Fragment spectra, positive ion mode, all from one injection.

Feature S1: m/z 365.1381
74.097:9 119.049:12[C8H7O+] 147.044:100[C9H7O2+] 148.047:11 201.091:5[C13H13O2+ (loss of C9H8O3)]
Annotation: Best ion formula, uncertain: C22H21O5+. (p = 0.84). Eluted at 6.8 min.

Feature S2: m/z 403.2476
57.071:12[C4H9+] 69.070:7[C5H9+] 74.097:100 81.070:12[C6H9+] 93.070:11[C7H9+] 95.086:15[C7H11+] 105.070:9[C8H9+] 107.086:13[C8H11+] 109.102:11[C8H13+] 119.086:11[C9H11+] 121.101:11 123.117:9 133.101:10 135.116:6 145.101:9 147.081:11 147.117:12 149.096:18 159.117:8 161.096:8[C11H13O+] 161.133:14[C12H17+] 175.112:22[C12H15O+] 187.075:14[C12H11O2+] 188.079:15 189.080:9 189.127:30[C13H17O+] 201.127:6[C14H17O+] 285.220:15
Annotation: The ion is C24H35O5+. Likely class: Prenol lipids. (p = 0.97). Eluted at 6.9 min.

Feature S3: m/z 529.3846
55.055:5[C4H7+] 57.070:5[C4H9+] 58.066:100[C3H8N+] 59.050:4 67.055:4 74.097:23[C4H12N+] 79.055:3 81.070:14[C6H9+] 83.050:4[C5H7O+] 83.086:18[C6H11+] 84.081:7[C5H10N+] 93.070:4 95.086:6[C7H11+] 107.086:6[C8H11+] 109.101:4 121.101:3 123.117:31 133.101:4 135.117:3 140.143:44[C9H18N+] 141.147:4 333.167:5[C14H25N2O7+ (loss of C14H28)] 342.263:17[C19H36NO4+ (loss of C9H17NO3)] 343.265:4 431.240:21 432.243:4 482.384:14 483.387:5
Annotation: Ion C28H53N2O7+, likely [M+H]+ of C28H52N2O7; structure open. (p = 0.82). Eluted at 6.9 min.

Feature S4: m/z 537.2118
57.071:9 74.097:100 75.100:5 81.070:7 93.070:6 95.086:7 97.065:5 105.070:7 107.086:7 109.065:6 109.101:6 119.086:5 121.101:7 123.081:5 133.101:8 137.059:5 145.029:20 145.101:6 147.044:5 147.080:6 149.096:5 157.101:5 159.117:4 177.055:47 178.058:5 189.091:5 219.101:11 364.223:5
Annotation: The ion is C30H33O9+. A better scan would help confirm this. Some main peaks are unassigned, so the spectrum may be mixed. Eluted at 6.9 min.

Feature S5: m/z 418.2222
57.071:14[C4H9+] 71.050:6[C4H7O+] 71.086:12[C5H11+] 74.097:100 81.070:12[C6H9+] 93.070:9[C7H9+] 95.086:17[C7H11+] 105.070:7[C8H9+] 107.086:9[C8H11+] 109.102:11[C8H13+] 119.086:7[C9H11+] 121.101:10 123.117:9 131.085:6 133.101:9 143.086:7[C11H11+] 145.101:10 147.117:10 149.023:8[C8H5O3+] 149.096:6 157.102:6 159.117:9 171.117:6 185.096:9[C13H13O+] 187.075:36[C12H11O2+] 187.148:7[C14H19+] 283.169:7[C19H23O2+ (loss of C4H9NO4)] 301.214:15
Annotation: Best ion formula, uncertain: C23H32NO6+. (p = 0.77). Eluted at 6.9 min.

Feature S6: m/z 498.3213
55.055:29[C4H7+] 57.071:25[C4H9+] 69.070:52[C5H9+] 71.086:13[C5H11+] 74.097:100[C4H12N+] 81.070:59[C6H9+] 83.086:78[C6H11+] 93.070:31[C7H9+] 95.086:46[C7H11+] 105.070:17[C8H9+] 107.086:32[C8H11+] 109.101:26[C8H13+] 119.086:18[C9H11+] 121.065:12[C8H9O+] 121.101:19 123.117:16 133.101:22 135.117:16 137.132:17[C10H17+] 145.101:13 169.101:12[C13H13+] 195.117:28[C15H15+] 207.116:13[C16H15+] 225.127:19[C16H17O+] 239.142:14 249.126:16 251.142:14 267.138:15[C18H19O2+]
Annotation: Best ion formula, uncertain: C30H44NO5+. Another ion of the same compound would help confirm this. (p = 0.89). Eluted at 7.0 min.

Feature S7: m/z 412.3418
57.071:9[C4H9+] 74.097:100 75.100:5 81.070:3 95.086:4[C7H11+] 107.086:4 121.101:3 150.077:25 162.077:5[C6H12NO4+] 190.072:6 201.091:10 208.083:30
Annotation: The ion is C24H46NO4+. A better scan would help confirm this. (p = 0.94). Eluted at 7.0 min.

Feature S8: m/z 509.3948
57.071:7[C4H9+] 58.066:100[C3H8N+] 59.069:4 74.097:52[C4H12N+] 75.100:3 81.070:11[C6H9+] 84.081:6[C5H10N+] 86.061:4[C4H8NO+] 93.070:5[C7H9+] 95.086:6[C7H11+] 105.070:3 107.086:6[C8H11+] 109.065:3 109.101:5[C8H13+] 119.086:4 121.101:4 123.117:14 133.101:5 135.117:3 140.143:58[C9H18N+] 141.147:6 145.101:3 147.117:3 159.117:4 168.138:4[C10H18NO+] 509.396:26[C29H53N2O5+ (precursor)]
Annotation: Best ion formula, uncertain: C29H53N2O5+. (p = 0.84). Eluted at 7.0 min.
Structure candidates for C29H49NO5 [M+NH4]+, most likely first: Lipstatin, CCCCCC=CCC=CCC(CC1OC(=O)C1CCCCCC)OC(=O)C(CC(C)C)NC=O: 0.38; not listed: 0.62

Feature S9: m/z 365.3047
55.055:8[C4H7+] 57.071:29[C4H9+] 67.055:17[C5H7+] 69.070:15[C5H9+] 71.086:7[C5H11+] 74.097:100 79.055:8[C6H7+] 81.070:31[C6H9+] 83.086:9[C6H11+] 93.070:21[C7H9+] 95.086:29[C7H11+] 97.065:7[C6H9O+] 105.070:8[C8H9+] 107.086:28[C8H11+] 109.101:17[C8H13+] 119.086:10[C9H11+] 121.101:17 123.117:6 131.085:7 133.101:11 135.117:12 145.102:10 147.117:7 149.096:7 149.132:7[C11H17+] 161.133:6[C12H17+] 167.107:16[C10H15O2+ (loss of C13H26O)] 347.295:9[C23H39O2+ (loss of H2O)]
Annotation: The ion is C23H41O3+. (p = 1.00). Eluted at 7.1 min.

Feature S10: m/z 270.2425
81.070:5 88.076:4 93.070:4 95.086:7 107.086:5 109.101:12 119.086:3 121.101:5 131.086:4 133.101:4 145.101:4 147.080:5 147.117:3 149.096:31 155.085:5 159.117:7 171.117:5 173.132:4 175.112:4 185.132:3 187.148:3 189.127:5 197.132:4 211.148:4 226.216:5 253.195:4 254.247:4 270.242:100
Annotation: Best ion formula, uncertain: C16H32NO2+. Eluted at 7.1 min.

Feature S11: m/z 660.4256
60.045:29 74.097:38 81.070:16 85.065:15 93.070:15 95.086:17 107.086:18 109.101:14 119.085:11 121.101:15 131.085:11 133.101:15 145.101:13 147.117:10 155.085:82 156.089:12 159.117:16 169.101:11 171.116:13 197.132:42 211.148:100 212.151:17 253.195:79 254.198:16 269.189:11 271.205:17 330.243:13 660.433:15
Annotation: Small ions: 169.101 C13H13+, 155.085 C12H11+, 119.085 C9H11+, 109.101 C8H13+, 107.086 C8H11+, 95.086 C7H11+, 93.070 C7H9+, 85.065 C5H9O+, 81.070 C6H9+, 74.097 C4H12N+. No formula scored well. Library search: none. Eluted at 7.2 min.

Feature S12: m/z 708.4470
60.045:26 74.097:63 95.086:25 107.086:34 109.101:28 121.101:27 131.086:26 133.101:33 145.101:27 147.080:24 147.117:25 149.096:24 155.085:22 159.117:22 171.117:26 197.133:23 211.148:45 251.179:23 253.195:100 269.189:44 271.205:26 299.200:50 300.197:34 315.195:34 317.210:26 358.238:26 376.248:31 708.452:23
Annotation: Small ions: 109.101 C8H13+, 107.086 C8H11+, 95.086 C7H11+, 74.097 C4H12N+. No formula scored well. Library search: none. Eluted at 7.2 min.

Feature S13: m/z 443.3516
57.071:13[C4H9+] 59.050:12[C3H7O+] 69.070:17[C5H9+] 74.097:100 81.070:35[C6H9+] 83.086:14[C6H11+] 93.070:23[C7H9+] 95.086:43[C7H11+] 105.070:19[C8H9+] 107.086:36[C8H11+] 109.101:31[C8H13+] 119.086:19[C9H11+] 121.101:22 123.117:14 131.085:13 133.101:22 135.116:18 145.101:18 147.117:15 149.096:12 159.117:14 161.132:13[C12H17+] 171.117:13 367.188:37 368.191:12 399.219:16 411.177:39 412.181:13
Annotation: The ion is C29H47O3+. (p = 0.99). Eluted at 7.2 min.

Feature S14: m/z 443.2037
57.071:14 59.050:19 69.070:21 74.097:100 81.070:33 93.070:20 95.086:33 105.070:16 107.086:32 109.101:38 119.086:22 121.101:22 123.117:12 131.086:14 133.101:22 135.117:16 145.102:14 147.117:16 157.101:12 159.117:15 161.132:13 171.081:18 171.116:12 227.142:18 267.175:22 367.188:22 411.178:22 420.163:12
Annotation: Precursor loses CH4O to 411.178. Small ions: 161.132 C12H17+, 119.086 C9H11+, 109.101 C8H13+, 107.086 C8H11+, 105.070 C8H9+, 95.086 C7H11+, 93.070 C7H9+, 81.070 C6H9+, 74.097 C4H12N+, 69.070 C5H9+. No formula scored well. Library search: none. Eluted at 7.2 min.

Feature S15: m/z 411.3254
57.071:13[C4H9+] 74.097:100 81.070:34[C6H9+] 85.065:13[C5H9O+] 93.070:20[C7H9+] 95.086:49[C7H11+] 105.070:17[C8H9+] 107.086:34[C8H11+] 109.101:34[C8H13+] 111.081:19[C7H11O+] 119.086:22[C9H11+] 121.101:28 123.117:18 131.086:11 133.101:25 135.117:24 145.101:23 147.117:34 149.133:18[C11H17+] 159.117:24 161.132:21[C12H17+] 163.148:17[C12H19+] 171.117:12 173.132:19 177.127:11[C12H17O+] 185.132:13[C14H17+] 187.148:13[C14H19+] 203.143:11[C14H19O+]
Annotation: Best ion formula, uncertain: C28H43O2+. (p = 0.82). Eluted at 7.2 min.

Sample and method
Source given for the study: environmental samples
Mass spectrometer: Q Exactive HF
Preparation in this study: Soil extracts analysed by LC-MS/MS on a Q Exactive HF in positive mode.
Sample metadata: method: positive mode LC-MS/MS, Q Exactive HF; setting: forest; material: forest soil
Title: Tuebingen Forest Soil Meta-Metabolome
Repository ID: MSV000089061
